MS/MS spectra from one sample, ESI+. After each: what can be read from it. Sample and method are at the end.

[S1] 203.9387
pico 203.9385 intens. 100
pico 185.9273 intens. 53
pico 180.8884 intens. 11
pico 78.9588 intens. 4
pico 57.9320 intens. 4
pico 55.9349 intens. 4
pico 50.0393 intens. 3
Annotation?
Probably not a sample metabolite as such: iron adduct ion, FeCH8O6S+. Estimated probability 0.58. tR 747 s.

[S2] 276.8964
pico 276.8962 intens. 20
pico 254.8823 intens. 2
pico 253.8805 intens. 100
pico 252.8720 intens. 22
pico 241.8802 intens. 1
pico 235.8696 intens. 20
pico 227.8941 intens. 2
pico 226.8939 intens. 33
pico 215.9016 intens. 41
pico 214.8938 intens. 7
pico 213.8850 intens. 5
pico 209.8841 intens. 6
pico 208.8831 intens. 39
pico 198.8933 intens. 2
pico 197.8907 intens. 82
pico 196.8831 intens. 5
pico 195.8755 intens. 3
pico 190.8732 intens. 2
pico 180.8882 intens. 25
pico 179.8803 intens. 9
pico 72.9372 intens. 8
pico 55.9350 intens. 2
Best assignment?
Likely inorganic or metal-containing ion. Estimated probability 0.80. tR 747 s.

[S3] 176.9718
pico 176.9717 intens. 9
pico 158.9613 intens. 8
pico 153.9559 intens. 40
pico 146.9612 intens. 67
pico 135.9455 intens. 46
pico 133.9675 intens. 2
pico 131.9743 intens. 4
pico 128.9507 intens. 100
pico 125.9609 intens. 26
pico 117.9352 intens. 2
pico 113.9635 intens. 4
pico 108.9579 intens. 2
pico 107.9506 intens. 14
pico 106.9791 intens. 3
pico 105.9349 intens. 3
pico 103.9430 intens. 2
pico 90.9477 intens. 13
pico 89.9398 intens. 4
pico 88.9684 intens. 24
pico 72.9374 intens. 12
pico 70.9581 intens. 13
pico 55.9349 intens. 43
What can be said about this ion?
Likely inorganic or metal-containing ion. Estimated probability 0.80. tR 750 s.

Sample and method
Sample origin: Mus musculus
Mass spectrometer: Q Exactive
Sample: sex: female; extract: methanol-water (1:1); method: C18 reverse phase, positive ESI, Q Exactive
Study: ABX 3D Mouse Plates 17-21
